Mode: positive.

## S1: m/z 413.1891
strong (>30%): 120.0809 162.0915 [C10H12NO+] 253.1185 [C12H17N2O4+] 295.1291 [C14H19N2O5+] 371.2404
medium (5-30%): 129.1023 141.1023 [C7H13N2O+] 144.0811 [C10H10N+] 148.0604 [C5H10NO4+] 183.1242 213.1235 [C10H17N2O3+] 215.1392 [C10H19N2O3+] 249.1234 253.1528 [C11H22N2NaO3+] 256.1166 [C10H19NNaO5+] 258.1562 277.1184 [C14H17N2O4+] 295.1631 [C13H24N2NaO4+] 302.1212 [C11H21NNaO7+] 302.1464 312.1922 331.1292 354.2138 379.1846
weak (<5%): 116.0706 [C5H10NO2+] 175.1192 235.1078 379.1508
Annotation: Tentative composition C17H30N2NaO8+. Another ion of the same compound would help confirm this. Retention 1.4 min.

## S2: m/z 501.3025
strong (>30%): 501.3032 [precursor]
medium (5-30%): 129.1023 175.1190 [C6H15N4O2+] 201.1386 [C13H17N2+] 229.1337 [C14H17N2O+] 257.1285 [C15H17N2O2+] 271.1402 [C11H19N4O4+] 387.2715 [C17H35N6O4+] 388.2196 [C16H30N5O6+]
weak (<5%): 110.0714 [C5H8N3+] 116.0706 [C5H10NO2+] 120.0809 132.0809 [C9H10N+] 136.0756 [C8H10NO+] 202.1423 212.0920 [C10H14NO4+] 228.1233 [C11H18NO4+] 229.1545 [C11H21N2O3+] 256.0816 [C11H14NO6+] 257.1135 [C11H17N2O5+] 257.1602 [C11H21N4O3+] 274.1872 [C11H24N5O3+] 288.2033 [C12H26N5O3+] 323.1758 [C20H23N2O2+] 353.1830 [C16H25N4O5+] 370.2088 [C16H28N5O5+] 402.2343 [C17H32N5O6+ loss of C5H9NO] 403.1866
Annotation: C22H41N6O7+; most likely C22H40N6O7 as [M+H]+. No structure assigned. This scan alone may not settle the call. Retention 2.7 min.

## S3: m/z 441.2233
strong (>30%): 357.1810 [C20H25N2O4+ loss of CH8O4]
medium (5-30%): 120.0808 189.0757 [C8H13O5+] 210.1125 [C11H16NO3+] 244.0969 279.1705 [C15H23N2O3+] 290.1389 [C16H20NO4+] 305.1861 [C17H25N2O3+] 327.2111 358.1844 387.1917 [C21H27N2O5+ loss of 3 H2O] 405.2021 [C21H29N2O6+ loss of 2 H2O]
weak (<5%): 110.0714 166.0864 183.1492 198.0912 [C13H12NO+] 216.1021 [C13H14NO2+] 229.1551 246.1126 258.1124 264.1231 [C14H18NO4+] 304.1179 311.1754 331.1289 339.1703 369.1810 [C21H25N2O4+ loss of H8O4] 388.1946 423.2117 [C21H31N2O7+ loss of H2O]
Annotation: Tentative composition C21H33N2O8+. Retention 2.7 min.

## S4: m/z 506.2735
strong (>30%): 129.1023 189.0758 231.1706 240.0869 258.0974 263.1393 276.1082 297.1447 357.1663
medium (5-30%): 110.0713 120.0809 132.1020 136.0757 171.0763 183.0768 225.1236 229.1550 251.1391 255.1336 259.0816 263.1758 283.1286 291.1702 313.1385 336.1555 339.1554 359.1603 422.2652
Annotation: Fragments with one fitting formula: 171.0763 C7H11N2O3+, 136.0757 C8H10NO+, 132.1020 C6H14NO2+, 110.0713 C5H8N3+. Retention 3.0 min.

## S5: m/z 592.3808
strong (>30%): 251.1504 [C12H19N4O2+] 364.2345 [C18H30N5O3+]
medium (5-30%): 229.1548 [C11H21N2O3+] 234.1237 [C12H16N3O2+] 252.1539 342.2387 [C17H32N3O4+] 346.2243 [C18H28N5O2+] 365.2379
weak (<5%): 110.0712 [C5H8N3+] 120.0809 129.1021 136.0759 166.0610 [C7H8N3O2+] 211.1443 [C11H19N2O2+] 223.1555 359.1606
Annotation: Tentatively CCC(C)C(NC(=O)C1CCCN1C(=O)C(Cc1cnc[nH]1)NC(=O)C(CC(C)C)NC(=O)C(N)CC(C)C)C(=O)O or a related isomer (C29H49N7O6, [M+H]+). Class: Polypeptides. Retention 3.2 min.

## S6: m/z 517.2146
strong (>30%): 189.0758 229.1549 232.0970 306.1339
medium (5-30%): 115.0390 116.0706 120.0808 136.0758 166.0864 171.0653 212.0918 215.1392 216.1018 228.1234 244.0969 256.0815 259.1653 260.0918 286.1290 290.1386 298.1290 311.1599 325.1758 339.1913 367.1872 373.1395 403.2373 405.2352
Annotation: Formula candidates: C21H33N4O11+ (score 0.21, explains 100%). Fragments with one fitting formula: 136.0758 C8H10NO+, 116.0706 C5H10NO2+, 115.0390 C5H7O3+. Retention 3.6 min.

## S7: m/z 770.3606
strong (>30%): 212.0918 [C10H14NO4+] 359.1602 [C19H23N2O5+]
medium (5-30%): 184.0969 [C9H14NO3+] 213.0954 233.1650 [C14H21N2O+] 377.1711 [C19H25N2O6+]
weak (<5%): 120.0809 234.1686 261.1601 263.1385 360.1638 378.1736
Annotation: C38H52N5O12+; most likely C19H24N2O6 as [2M+NH4]+. No structure assigned. Another ion of the same compound would help confirm this. Retention 3.6 min.

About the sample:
Species: Filimonas sp. YR581
Mass spectrometer: Q Exactive
Preparation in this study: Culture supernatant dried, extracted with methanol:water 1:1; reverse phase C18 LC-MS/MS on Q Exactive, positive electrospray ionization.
Medium: R2A
Material: culture supernatant
Strain: Filimonas sp. YR581
Method: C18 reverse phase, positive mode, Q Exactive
Extract: methanol-water (1:1)
Dataset: Populus trees 153 microbial isolates
Keywords: Populus tree, Plant-microbiome
Repository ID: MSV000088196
